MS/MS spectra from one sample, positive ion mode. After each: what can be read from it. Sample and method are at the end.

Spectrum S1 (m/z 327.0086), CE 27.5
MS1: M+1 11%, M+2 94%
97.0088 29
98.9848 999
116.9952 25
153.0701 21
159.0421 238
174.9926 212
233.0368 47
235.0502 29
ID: Best ion formula, uncertain: C9H19Cl3O4P+. Retention 262 s.

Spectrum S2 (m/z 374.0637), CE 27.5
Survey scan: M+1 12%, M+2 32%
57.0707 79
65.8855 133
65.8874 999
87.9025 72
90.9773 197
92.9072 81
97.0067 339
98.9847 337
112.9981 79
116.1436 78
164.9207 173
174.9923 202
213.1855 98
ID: Likely inorganic or metal-containing ion. Retention 263 s.

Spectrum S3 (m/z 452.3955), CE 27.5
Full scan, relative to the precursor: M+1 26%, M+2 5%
57.0708 150 C4H9+
69.0707 40 C5H9+
71.0863 188 C5H11+
85.1017 93 C6H13+
89.0604 999
97.0073 50
101.0967 50 C6H13O+
107.0708 131 C4H11O3+
133.0863 716
145.1226 314 C8H17O2+
149.1176 161 C7H17O3+
151.0970 67 C6H15O4+
155.0706 231 C8H11O3+
157.0863 61 C8H13O3+
163.1332 409 C8H19O3+
173.0813 49 C8H13O4+
177.1125 103
217.1075 124
239.1496 263 C10H23O6+
255.1596 65
261.1332 41
317.1964 154
ID: C24H54NO6+; most likely C24H50O6 as [M+NH4]+. No structure assigned. Retention 265 s.
Possible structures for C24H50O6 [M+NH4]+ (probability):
  CCCCCCCCCCCCCCOCCOCCOCCOCCOCCO: 20%
  CCCCCCCCCCOCCOCCOCCOCCOCCOCCCC: 9%
  none of these: 71%

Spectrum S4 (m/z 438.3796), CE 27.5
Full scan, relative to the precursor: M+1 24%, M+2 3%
56.9993 38
71.0863 66 C5H11+
80.9485 81
89.0604 929
90.9773 97
97.0079 112
98.9195 39
107.0709 77 C4H11O3+
128.9543 36
133.0863 999
149.1176 89 C7H17O3+
151.0966 83 C6H15O4+
158.9648 52
164.9207 175
177.1126 143
227.2007 50 C14H27O2+
232.9087 43
234.9028 42
239.1494 682 C10H23O6+
292.3206 37
306.0016 38
396.1883 43
ID: C23H52NO6+; most likely C23H48O6 as [M+NH4]+. No structure assigned. Retention 265 s.
Possible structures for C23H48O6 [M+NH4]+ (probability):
  2-[2-[2-[2-(2-tridecoxyethoxy)ethoxy]ethoxy]ethoxy]ethanol, CCCCCCCCCCCCCOCCOCCOCCOCCOCCO: 15%
  CCCCCCCCCCCC(C)OCCOCCOCCOCCOCCO (in silico): 8%
  none of these: 77%

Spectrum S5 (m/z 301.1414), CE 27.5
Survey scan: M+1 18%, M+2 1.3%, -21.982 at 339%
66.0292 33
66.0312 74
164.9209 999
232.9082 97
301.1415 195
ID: The ion is C16H22NaO4+. Another ion of the same compound would help confirm this. Much of the strong signal is not assigned to this ion. Retention 265 s.

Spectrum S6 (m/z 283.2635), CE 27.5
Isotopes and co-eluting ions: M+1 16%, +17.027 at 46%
57.0707 113 C4H9+
67.0551 116 C5H7+
69.0707 257 C5H9+
71.0862 118 C5H11+
80.9486 84
81.0705 291 C6H9+
83.0863 285 C6H11+
89.0603 205
95.0861 416 C7H11+
97.0087 96
97.1017 206 C7H13+
109.1016 284 C8H13+
111.1173 107 C8H15+
113.0967 96 C7H13O+
121.1015 126 C9H13+
123.1170 126 C9H15+
133.0862 133
135.1170 182 C10H15+
147.9986 85
149.1327 109 C11H17+
164.9208 739
283.2636 999 precursor
ID: C18H35O2+; most likely C18H34O2 as [M+H]+. No structure assigned. Retention 266 s.

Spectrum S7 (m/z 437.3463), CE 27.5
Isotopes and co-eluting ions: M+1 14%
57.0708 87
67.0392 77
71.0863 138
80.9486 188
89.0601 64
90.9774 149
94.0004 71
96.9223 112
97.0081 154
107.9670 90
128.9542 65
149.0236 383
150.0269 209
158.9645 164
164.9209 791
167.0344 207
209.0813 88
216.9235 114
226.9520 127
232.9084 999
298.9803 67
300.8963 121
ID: The ion is C26H46NO4+. What was isolated is the M+1 isotope of that ion. Retention 266 s.

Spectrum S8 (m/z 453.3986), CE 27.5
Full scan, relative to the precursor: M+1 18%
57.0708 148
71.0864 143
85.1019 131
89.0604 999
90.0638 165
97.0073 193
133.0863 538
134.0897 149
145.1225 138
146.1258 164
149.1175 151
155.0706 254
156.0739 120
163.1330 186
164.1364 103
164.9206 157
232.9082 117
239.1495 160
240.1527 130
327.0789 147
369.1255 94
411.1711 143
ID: C24H54NO6+; most likely C24H50O6 as [M+NH4]+. No structure assigned. What was isolated is the M+1 isotope of that ion. Retention 267 s.

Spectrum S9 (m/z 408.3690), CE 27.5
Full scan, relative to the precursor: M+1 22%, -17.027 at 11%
57.0708 208 C4H9+
65.9363 383
69.0707 51 C5H9+
71.0863 169 C5H11+
83.0862 37
85.1019 102 C6H13+
89.0604 999
90.9774 62
97.0059 64
97.0091 54
107.0708 190 C4H11O3+
133.0863 568
149.1177 146 C7H17O3+
151.0966 137 C6H15O4+
164.9209 152
177.1126 118
195.1231 774 C8H19O5+
222.8796 97
224.8770 58
251.0471 617
311.1048 125
391.3429 47 C22H47O5+ (NH3 lost)
ID: Best ion formula, uncertain: C22H50NO5+. Retention 267 s.
Possible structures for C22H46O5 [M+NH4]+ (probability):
  2-[2-[2-(2-tetradecoxyethoxy)ethoxy]ethoxy]ethanol, CCCCCCCCCCCCCCOCCOCCOCCOCCO: 39%
  CCCCCCCCCCCCC(C)OCCOCCOCCOCCO (in silico): 3%
  none of these: 58%

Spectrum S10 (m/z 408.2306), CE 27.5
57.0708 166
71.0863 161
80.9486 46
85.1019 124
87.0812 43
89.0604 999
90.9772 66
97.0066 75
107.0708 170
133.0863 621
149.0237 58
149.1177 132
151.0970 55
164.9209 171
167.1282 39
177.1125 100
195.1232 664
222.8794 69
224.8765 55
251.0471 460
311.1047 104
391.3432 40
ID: Small ions: 151.0970 C6H15O4+, 149.1177 C7H17O3+, 133.0863 C6H13O3+, 107.0708 C4H11O3+, 89.0604 C4H9O2+. Possible markers: 133.0863 (polyethylene glycol unit), 89.0604 (polyethylene glycol unit). The spectrum may be mixed. Retention 268 s.

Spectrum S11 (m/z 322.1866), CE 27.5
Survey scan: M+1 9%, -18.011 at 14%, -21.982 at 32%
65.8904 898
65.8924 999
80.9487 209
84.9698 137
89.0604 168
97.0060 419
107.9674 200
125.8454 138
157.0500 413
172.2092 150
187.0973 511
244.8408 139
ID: Small ions: 89.0604 C4H9O2+. Possible markers: 89.0604 (polyethylene glycol unit). Retention 269 s.

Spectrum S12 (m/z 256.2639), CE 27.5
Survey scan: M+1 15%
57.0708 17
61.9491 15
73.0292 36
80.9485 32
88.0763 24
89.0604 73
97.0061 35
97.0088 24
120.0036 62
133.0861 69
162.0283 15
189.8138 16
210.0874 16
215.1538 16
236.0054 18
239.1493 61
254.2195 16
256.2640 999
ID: Small ions: 88.0763 C4H10NO+. Retention 269 s.

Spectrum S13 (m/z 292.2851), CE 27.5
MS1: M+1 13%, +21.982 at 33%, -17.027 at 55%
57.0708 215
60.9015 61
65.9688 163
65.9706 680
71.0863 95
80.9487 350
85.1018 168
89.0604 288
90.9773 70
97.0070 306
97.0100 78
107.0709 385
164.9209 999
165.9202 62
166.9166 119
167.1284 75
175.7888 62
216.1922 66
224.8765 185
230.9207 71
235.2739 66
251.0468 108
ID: The ion is C16H38NO3+. A better scan would help confirm this. Much of the strong signal is not assigned to this ion. Retention 269 s.

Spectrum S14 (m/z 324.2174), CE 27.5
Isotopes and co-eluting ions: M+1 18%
57.0708 223 C4H9+
59.0500 125 C3H7O+
75.0217 64
80.9485 175
82.9455 114
86.0429 86
87.0446 115 C4H7O2+
89.0604 70
97.0077 315
107.0291 89
115.0759 100 C6H11O2+
149.0237 999 C8H5O3+
180.8955 87
191.0709 148
204.9419 86
209.0816 120 C11H13O4+
215.1770 81
283.0193 69
ID: C18H30NO4+; most likely C18H26O4 as [M+NH4]+. No structure assigned. Likely class: Benzene and substituted derivatives. A better scan would help confirm this. Retention 270 s.

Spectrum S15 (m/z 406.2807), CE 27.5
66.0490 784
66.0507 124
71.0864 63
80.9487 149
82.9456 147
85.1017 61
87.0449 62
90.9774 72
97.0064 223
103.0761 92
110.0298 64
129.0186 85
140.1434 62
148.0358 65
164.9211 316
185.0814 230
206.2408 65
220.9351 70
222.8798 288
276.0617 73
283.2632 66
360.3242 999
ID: Best ion formula, uncertain: C20H40NO7+. This spectrum alone may not be enough to confirm it. Much of the strong signal is not assigned to this ion. The spectrum may be mixed. Retention 271 s.

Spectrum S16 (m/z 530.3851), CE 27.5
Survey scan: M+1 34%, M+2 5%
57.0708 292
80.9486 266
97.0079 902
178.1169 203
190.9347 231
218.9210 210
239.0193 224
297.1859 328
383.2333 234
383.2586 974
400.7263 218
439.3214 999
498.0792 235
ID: Best ion formula, uncertain: C32H52NO5+. Retention 272 s.

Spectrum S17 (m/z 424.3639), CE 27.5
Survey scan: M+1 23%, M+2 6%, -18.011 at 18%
57.0708 122 C4H9+
71.0863 140 C5H11+
89.0604 957
90.9773 596
97.0069 230
99.9189 79
102.9000 78
133.0863 999
149.1178 107 C7H17O3+
164.9207 168
177.1126 176
191.9260 83
195.1234 105 C8H19O5+
220.9349 524
239.1497 739 C10H23O6+
288.9214 219
306.8519 407
ID: Tentatively Laureth-5, CCCCCCCCCCCCOCCOCCOCCOCCOCCO or a related isomer (C22H46O6, [M+NH4]+). Likely class: Organooxygen compounds. Retention 272 s.
Possible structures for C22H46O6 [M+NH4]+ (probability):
  Laureth-5, CCCCCCCCCCCCOCCOCCOCCOCCOCCO: 59%
  CCCCCCCCCCC(C)OCCOCCOCCOCCOCCO: 11%
  none of these: 30%

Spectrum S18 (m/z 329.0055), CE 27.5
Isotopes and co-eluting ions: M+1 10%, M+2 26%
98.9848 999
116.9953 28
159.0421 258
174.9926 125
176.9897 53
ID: Best ion formula, uncertain: C9H19Cl3O4P+. What was isolated is the M+2 isotope of that ion. Retention 273 s.

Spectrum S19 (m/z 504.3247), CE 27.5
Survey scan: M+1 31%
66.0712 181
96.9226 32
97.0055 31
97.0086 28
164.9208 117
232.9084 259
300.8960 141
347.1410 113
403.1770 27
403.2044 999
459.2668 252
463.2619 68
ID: Mass differences fit C2H7N to 459.2668. Tentative formulas, best first: C29H47NO4P+ (37% of fragment height). Retention 273 s.

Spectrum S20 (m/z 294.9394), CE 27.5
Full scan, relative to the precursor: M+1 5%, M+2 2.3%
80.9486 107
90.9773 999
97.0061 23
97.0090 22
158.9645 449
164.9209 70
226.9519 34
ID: Likely inorganic or metal-containing ion. Retention 273 s.

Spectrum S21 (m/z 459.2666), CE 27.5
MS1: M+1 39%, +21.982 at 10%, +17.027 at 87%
80.9486 39
97.0078 52
128.9540 43
291.0784 136 C15H16O4P+
347.1413 454 C19H24O4P+
403.2042 999 C23H32O4P+ (C4H8 lost)
459.2666 34 precursor
ID: Best ion formula, uncertain: C27H40O4P+. Retention 274 s.

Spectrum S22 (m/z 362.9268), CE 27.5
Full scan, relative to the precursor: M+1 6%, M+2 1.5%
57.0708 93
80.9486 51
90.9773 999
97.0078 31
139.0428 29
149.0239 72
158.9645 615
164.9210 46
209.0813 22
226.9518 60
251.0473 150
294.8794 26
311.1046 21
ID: Probably not a sample metabolite as such: salt cluster ion, C5H5O10Na6+. Retention 276 s.

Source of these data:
Mass spectrometer: Thermo Q Exactive Orbitrap
Run type: blank
Method: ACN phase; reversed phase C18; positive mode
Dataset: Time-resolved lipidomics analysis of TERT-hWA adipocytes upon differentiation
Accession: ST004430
